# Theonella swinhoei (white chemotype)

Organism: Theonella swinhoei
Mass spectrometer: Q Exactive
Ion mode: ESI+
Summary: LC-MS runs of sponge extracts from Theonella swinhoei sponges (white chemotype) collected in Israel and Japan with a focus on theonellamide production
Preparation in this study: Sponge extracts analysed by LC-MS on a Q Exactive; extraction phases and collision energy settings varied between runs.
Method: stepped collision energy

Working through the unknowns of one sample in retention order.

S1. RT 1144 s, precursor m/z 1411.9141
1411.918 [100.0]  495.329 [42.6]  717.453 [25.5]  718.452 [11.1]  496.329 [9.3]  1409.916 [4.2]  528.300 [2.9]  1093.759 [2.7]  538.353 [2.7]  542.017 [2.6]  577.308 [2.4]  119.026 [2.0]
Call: Ion formula probably C78H132NaO20+.

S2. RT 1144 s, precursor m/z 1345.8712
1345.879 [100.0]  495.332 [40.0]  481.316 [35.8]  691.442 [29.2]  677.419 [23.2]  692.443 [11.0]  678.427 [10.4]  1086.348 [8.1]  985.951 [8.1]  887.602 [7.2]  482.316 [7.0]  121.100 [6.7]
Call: C73H126NaO20+; most likely C73H126O20 as [M+Na]+. No structure assigned.
Possible structures for C73H126O20 [M+Na]+ (probability): COC1CC(C)OC(CCC(C)C(O)C(C)C2OC(=O)C(C)=CCC(O)CC3C=CCC(CC(OC)C(C)C(O)CC(O)C(C)C(C(C)C(O)C(C)CCC4CC(OC)CC(C)O4)OC(=O)C(C)=CCC(O)CC4C=CCC(CC(OC)CC(O)CC(O)C2C)O4)O3)C1 (10%); bistheonellide C, COC1CC(C)OC(CCC(C)C(O)C(C)C2OC(=O)C(C)=CCC(O)CC3C=CCC(CC(OC)C(C)C(O)CC(O)C(C)C(C(C)C(O)C(C)CCC4CC(OC)CC(C)O4)OC(=O)C(C)=CCC(O)CC4C=CCC(CC(O)C(C)C(O)CC(O)C2C)O4)O3)C1 (6%); COC1CC(C)OC(CCC(C)C(O)C(C)C2CC(O)CC(O)C(C)C(OC)CC3CC=CC(CC(O)CC=C(C)C(=O)OC(C(C)C(O)C(C)CCC4CC(OC)CC(C)O4)C(C)C(O)CC(O)C(C)C(OC)CC4CC=CC(CC(O)CC=C(C)C(=O)O2)O4)O3)C1 (in silico) (6%); COC1CCOC(CCC(C)C(O)C(C)C2OC(=O)C(C)=CCC(O)CC3C=CCC(CC(OC)C(C)C(O)CC(O)C(C)C(C(C)C(O)C(C)CCC4CC(OC)CC(C)O4)OC(=O)C(C)=CCC(O)CC4C=CCC(CC(OC)C(C)C(O)CC(O)C2C)O4)O3)C1 (5%); COC1CC(C)OC(CCC(C)C(O)C(C)C2OC(=O)C(C)=CCC(O)CC3C=CCC(CC(OC)C(C)C(O)CC(O)C(C)C(C(C)C(O)C(C)CCC4CC(O)CC(C)O4)OC(=O)C(C)=CCC(O)CC4C=CCC(CC(OC)C(C)C(O)CC(O)C2C)O4)O3)C1 (in silico) (4%); something else (69%)
Peak formulas, by exact mass: 482.316 = C32H43NaO2+•; 887.602 = C53H84NaO9+; 1345.879 = C73H126NaO20+ (precursor)

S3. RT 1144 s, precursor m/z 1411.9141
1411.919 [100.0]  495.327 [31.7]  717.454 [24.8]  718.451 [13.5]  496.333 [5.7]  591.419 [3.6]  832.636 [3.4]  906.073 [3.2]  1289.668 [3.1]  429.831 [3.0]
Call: Ion formula probably C78H132NaO20+.

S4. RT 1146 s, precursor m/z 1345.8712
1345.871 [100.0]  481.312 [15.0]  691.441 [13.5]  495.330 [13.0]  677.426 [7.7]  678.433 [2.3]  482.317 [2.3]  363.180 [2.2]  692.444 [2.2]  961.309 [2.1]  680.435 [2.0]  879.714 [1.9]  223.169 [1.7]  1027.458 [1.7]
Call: C73H126NaO20+; most likely C73H126O20 as [M+Na]+. No structure assigned.
Possible structures for C73H126O20 [M+Na]+ (probability): COC1CC(C)OC(CCC(C)C(O)C(C)C2OC(=O)C(C)=CCC(O)CC3C=CCC(CC(OC)C(C)C(O)CC(O)C(C)C(C(C)C(O)C(C)CCC4CC(OC)CC(C)O4)OC(=O)C(C)=CCC(O)CC4C=CCC(CC(OC)CC(O)CC(O)C2C)O4)O3)C1 (10%); bistheonellide C, COC1CC(C)OC(CCC(C)C(O)C(C)C2OC(=O)C(C)=CCC(O)CC3C=CCC(CC(OC)C(C)C(O)CC(O)C(C)C(C(C)C(O)C(C)CCC4CC(OC)CC(C)O4)OC(=O)C(C)=CCC(O)CC4C=CCC(CC(O)C(C)C(O)CC(O)C2C)O4)O3)C1 (6%); COC1CC(C)OC(CCC(C)C(O)C(C)C2CC(O)CC(O)C(C)C(OC)CC3CC=CC(CC(O)CC=C(C)C(=O)OC(C(C)C(O)C(C)CCC4CC(OC)CC(C)O4)C(C)C(O)CC(O)C(C)C(OC)CC4CC=CC(CC(O)CC=C(C)C(=O)O2)O4)O3)C1 (in silico) (6%); COC1CCOC(CCC(C)C(O)C(C)C2OC(=O)C(C)=CCC(O)CC3C=CCC(CC(OC)C(C)C(O)CC(O)C(C)C(C(C)C(O)C(C)CCC4CC(OC)CC(C)O4)OC(=O)C(C)=CCC(O)CC4C=CCC(CC(OC)C(C)C(O)CC(O)C2C)O4)O3)C1 (5%); COC1CC(C)OC(CCC(C)C(O)C(C)C2OC(=O)C(C)=CCC(O)CC3C=CCC(CC(OC)C(C)C(O)CC(O)C(C)C(C(C)C(O)C(C)CCC4CC(O)CC(C)O4)OC(=O)C(C)=CCC(O)CC4C=CCC(CC(OC)C(C)C(O)CC(O)C2C)O4)O3)C1 (in silico) (4%); something else (69%)
Peak formulas, by exact mass: 481.312 = C34H41O2+; 1345.871 = C73H126NaO20+ (precursor)

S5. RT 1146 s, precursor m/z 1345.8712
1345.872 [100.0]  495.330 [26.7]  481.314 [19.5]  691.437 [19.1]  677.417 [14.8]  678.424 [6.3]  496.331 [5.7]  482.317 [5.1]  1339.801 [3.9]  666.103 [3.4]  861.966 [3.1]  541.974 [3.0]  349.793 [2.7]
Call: C73H126NaO20+; most likely C73H126O20 as [M+Na]+. No structure assigned.

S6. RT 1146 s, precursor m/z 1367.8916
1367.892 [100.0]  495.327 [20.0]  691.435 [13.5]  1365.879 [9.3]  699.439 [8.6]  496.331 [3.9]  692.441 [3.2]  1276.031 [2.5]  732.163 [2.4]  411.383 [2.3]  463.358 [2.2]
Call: Ion formula probably C76H128NaO19+. Another ion of the same compound would help confirm this.

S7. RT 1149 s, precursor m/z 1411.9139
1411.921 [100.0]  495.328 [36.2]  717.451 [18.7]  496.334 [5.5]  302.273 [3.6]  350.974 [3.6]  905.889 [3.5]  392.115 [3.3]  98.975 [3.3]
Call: Ion formula probably C78H132NaO20+.

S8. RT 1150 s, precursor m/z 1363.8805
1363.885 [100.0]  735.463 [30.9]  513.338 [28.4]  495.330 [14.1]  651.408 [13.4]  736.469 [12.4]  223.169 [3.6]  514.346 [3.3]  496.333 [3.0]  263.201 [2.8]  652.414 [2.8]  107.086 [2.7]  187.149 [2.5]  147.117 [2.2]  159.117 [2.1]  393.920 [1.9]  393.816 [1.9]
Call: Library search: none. Formula: undetermined. Fragments with one fitting formula: 107.086 C8H11+.

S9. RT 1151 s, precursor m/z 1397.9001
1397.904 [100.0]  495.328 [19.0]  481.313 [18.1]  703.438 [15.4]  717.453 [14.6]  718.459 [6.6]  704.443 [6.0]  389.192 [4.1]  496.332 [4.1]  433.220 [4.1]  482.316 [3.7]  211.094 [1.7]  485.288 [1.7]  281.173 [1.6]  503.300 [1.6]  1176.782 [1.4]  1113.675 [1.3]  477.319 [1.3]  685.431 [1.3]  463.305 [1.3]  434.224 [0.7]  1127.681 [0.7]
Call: Tentatively swinholide B, COC1CC(C)OC(CCC(C)C(O)C(C)C2OC(=O)C=CC(C)=CCC(O)CC3C=CCC(CC(OC)C(C)C(O)CC(O)C(C)C(C(C)C(O)C(C)CCC4CC(OC)CC(C)O4)OC(=O)C=CC(C)=CCC(O)CC4C=CCC(CC(OC)CC(O)CC(O)C2C)O4)O3)C1 or a related isomer (C77H130O20, [M+Na]+).

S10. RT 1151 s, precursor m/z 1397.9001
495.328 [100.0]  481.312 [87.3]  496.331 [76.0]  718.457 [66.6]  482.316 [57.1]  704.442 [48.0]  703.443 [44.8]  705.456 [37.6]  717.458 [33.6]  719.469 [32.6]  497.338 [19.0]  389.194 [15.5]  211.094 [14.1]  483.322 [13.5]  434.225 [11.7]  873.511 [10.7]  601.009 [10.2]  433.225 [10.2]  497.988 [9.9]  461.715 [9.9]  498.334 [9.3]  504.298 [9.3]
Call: Tentatively swinholide B, COC1CC(C)OC(CCC(C)C(O)C(C)C2OC(=O)C=CC(C)=CCC(O)CC3C=CCC(CC(OC)C(C)C(O)CC(O)C(C)C(C(C)C(O)C(C)CCC4CC(OC)CC(C)O4)OC(=O)C=CC(C)=CCC(O)CC4C=CCC(CC(OC)CC(O)CC(O)C2C)O4)O3)C1 or a related isomer (C77H130O20, [M+Na]+).
Peak formulas, by exact mass: 211.094 = C9H16NaO4+; 389.194 = C20H30NaO6+; 433.225 = C24H33O7+; 482.316 = C32H43NaO2+•; 496.331 = C33H45NaO2+•

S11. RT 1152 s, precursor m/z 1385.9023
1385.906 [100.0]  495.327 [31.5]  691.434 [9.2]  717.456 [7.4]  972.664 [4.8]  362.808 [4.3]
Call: Ion formula probably C76H130NaO20+. This scan alone may not settle the call.
Possible structures for C76H130O20 [M+Na]+ (probability): hurghadolide A, COC1CC(C)OC(CCC(C)C(O)C(C)C2OC(=O)C=CC(C)=CCC(O)CC3C=CCC(CC(OC)C(C)C(O)CC(O)C(C)C(C(C)C(O)C(C)CCC4CC(OC)CC(C)O4)OC(=O)C(C)=CCC(O)CC4C=CCC(CC(OC)C(C)C(O)CC(O)C2C)O4)O3)C1 (22%); something else (78%)

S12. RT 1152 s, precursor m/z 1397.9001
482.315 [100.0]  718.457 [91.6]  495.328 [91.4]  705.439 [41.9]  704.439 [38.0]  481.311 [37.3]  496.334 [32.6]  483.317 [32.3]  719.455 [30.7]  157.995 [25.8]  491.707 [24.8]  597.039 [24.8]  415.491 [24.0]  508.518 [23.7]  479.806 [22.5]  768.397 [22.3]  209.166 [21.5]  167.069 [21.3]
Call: Ion formula probably C77H130NaO20+. This scan alone may not settle the call. Much of the strong signal is not assigned to this ion.

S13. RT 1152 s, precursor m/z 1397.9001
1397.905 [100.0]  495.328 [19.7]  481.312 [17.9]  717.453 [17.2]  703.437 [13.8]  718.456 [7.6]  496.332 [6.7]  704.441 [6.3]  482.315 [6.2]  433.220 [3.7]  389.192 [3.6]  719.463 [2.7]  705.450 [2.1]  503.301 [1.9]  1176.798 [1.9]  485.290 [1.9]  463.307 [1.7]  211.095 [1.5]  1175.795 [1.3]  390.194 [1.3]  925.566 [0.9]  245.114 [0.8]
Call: Tentatively swinholide B, COC1CC(C)OC(CCC(C)C(O)C(C)C2OC(=O)C=CC(C)=CCC(O)CC3C=CCC(CC(OC)C(C)C(O)CC(O)C(C)C(C(C)C(O)C(C)CCC4CC(OC)CC(C)O4)OC(=O)C=CC(C)=CCC(O)CC4C=CCC(CC(OC)CC(O)CC(O)C2C)O4)O3)C1 or a related isomer (C77H130O20, [M+Na]+).

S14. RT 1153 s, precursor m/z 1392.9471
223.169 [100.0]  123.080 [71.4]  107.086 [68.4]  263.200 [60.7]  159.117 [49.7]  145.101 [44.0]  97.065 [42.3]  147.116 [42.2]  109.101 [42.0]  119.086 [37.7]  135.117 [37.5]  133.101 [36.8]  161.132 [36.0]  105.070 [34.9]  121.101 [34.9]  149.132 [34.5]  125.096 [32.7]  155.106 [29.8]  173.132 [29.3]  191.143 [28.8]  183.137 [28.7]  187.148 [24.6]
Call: C77H134NO20+; most likely C77H130O20 as [M+NH4]+. No structure assigned.
Peak formulas, by exact mass: 97.065 = C6H9O+; 105.070 = C8H9+; 107.086 = C8H11+; 109.101 = C8H13+; 119.086 = C9H11+

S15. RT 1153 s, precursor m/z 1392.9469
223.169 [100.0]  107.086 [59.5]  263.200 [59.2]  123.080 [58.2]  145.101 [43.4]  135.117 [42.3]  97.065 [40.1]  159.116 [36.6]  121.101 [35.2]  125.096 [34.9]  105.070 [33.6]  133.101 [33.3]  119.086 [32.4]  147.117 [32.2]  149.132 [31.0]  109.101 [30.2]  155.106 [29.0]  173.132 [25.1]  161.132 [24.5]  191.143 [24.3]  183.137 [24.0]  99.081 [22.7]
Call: C77H134NO20+; most likely C77H130O20 as [M+NH4]+. No structure assigned.
Peak formulas, by exact mass: 97.065 = C6H9O+; 99.081 = C6H11O+; 105.070 = C8H9+; 107.086 = C8H11+; 109.101 = C8H13+; 119.086 = C9H11+

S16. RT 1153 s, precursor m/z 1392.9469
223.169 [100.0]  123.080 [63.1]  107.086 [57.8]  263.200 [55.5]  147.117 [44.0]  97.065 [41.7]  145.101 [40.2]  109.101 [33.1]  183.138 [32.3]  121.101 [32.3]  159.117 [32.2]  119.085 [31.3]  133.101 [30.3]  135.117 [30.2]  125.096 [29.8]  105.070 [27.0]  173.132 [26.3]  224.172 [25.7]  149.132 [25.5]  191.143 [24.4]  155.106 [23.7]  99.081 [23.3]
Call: Ion formula probably C77H134NO20+.
Peak formulas, by exact mass: 97.065 = C6H9O+; 99.081 = C6H11O+; 105.070 = C8H9+; 107.086 = C8H11+; 109.101 = C8H13+; 119.085 = C9H11+

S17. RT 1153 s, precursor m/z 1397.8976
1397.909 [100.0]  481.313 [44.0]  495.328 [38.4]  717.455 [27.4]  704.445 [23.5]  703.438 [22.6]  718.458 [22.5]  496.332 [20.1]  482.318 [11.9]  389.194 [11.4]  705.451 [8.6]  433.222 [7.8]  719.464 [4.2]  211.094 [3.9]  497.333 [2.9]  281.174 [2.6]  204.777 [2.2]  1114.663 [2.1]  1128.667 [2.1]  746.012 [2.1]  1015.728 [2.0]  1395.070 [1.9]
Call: Tentatively swinholide B, COC1CC(C)OC(CCC(C)C(O)C(C)C2OC(=O)C=CC(C)=CCC(O)CC3C=CCC(CC(OC)C(C)C(O)CC(O)C(C)C(C(C)C(O)C(C)CCC4CC(OC)CC(C)O4)OC(=O)C=CC(C)=CCC(O)CC4C=CCC(CC(OC)CC(O)CC(O)C2C)O4)O3)C1 or a related isomer (C77H130O20, [M+Na]+).
Peak formulas, by exact mass: 281.174 = C14H26NaO4+; 389.194 = C20H30NaO6+; 481.313 = C34H41O2+; 496.332 = C33H45NaO2+•; 1397.909 = C77H130NaO20+ (precursor)

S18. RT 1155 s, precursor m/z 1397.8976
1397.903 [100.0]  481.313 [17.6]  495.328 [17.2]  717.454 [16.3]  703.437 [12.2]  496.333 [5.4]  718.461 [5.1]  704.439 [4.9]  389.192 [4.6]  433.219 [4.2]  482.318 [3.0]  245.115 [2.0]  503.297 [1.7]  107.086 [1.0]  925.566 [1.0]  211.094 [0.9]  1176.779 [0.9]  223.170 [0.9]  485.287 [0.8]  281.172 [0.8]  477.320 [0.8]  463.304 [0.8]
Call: Tentatively swinholide B, COC1CC(C)OC(CCC(C)C(O)C(C)C2OC(=O)C=CC(C)=CCC(O)CC3C=CCC(CC(OC)C(C)C(O)CC(O)C(C)C(C(C)C(O)C(C)CCC4CC(OC)CC(C)O4)OC(=O)C=CC(C)=CCC(O)CC4C=CCC(CC(OC)CC(O)CC(O)C2C)O4)O3)C1 or a related isomer (C77H130O20, [M+Na]+).

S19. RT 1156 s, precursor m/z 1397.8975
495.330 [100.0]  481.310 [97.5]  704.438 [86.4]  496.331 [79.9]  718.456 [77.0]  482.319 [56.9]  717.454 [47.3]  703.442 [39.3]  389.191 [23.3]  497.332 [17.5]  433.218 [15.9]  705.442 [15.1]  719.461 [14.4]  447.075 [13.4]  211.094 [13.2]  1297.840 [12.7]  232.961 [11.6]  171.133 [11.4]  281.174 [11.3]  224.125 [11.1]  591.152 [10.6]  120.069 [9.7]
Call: Tentatively swinholide B, COC1CC(C)OC(CCC(C)C(O)C(C)C2OC(=O)C=CC(C)=CCC(O)CC3C=CCC(CC(OC)C(C)C(O)CC(O)C(C)C(C(C)C(O)C(C)CCC4CC(OC)CC(C)O4)OC(=O)C=CC(C)=CCC(O)CC4C=CCC(CC(OC)CC(O)CC(O)C2C)O4)O3)C1 or a related isomer (C77H130O20, [M+Na]+).

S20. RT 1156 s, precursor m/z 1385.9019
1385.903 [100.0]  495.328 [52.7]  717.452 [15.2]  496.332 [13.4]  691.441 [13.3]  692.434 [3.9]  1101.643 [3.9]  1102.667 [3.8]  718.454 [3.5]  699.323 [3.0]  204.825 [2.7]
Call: Ion formula probably C76H130NaO20+.

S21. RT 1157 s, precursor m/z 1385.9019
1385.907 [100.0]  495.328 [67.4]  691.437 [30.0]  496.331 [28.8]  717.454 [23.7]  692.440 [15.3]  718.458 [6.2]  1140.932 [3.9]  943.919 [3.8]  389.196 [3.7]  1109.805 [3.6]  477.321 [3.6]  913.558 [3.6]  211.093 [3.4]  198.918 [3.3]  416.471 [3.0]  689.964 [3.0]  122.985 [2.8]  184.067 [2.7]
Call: Ion formula probably C76H130NaO20+.
Peak formulas, by exact mass: 913.558 = C48H81O16+; 943.919 = C64H120NaO2+; 1109.805 = C61H114NaO15+; 1385.907 = C76H130NaO20+ (precursor)

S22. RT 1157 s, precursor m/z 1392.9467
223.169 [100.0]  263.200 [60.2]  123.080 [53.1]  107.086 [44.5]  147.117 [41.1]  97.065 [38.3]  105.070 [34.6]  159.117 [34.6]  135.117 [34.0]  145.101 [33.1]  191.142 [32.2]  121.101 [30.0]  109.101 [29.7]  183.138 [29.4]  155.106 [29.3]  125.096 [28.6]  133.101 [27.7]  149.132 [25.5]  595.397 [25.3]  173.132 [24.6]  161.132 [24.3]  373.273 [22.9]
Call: C77H134NO20+; most likely C77H130O20 as [M+NH4]+. No structure assigned. This scan alone may not settle the call.
Peak formulas, by exact mass: 97.065 = C6H9O+; 105.070 = C8H9+; 107.086 = C8H11+; 109.101 = C8H13+
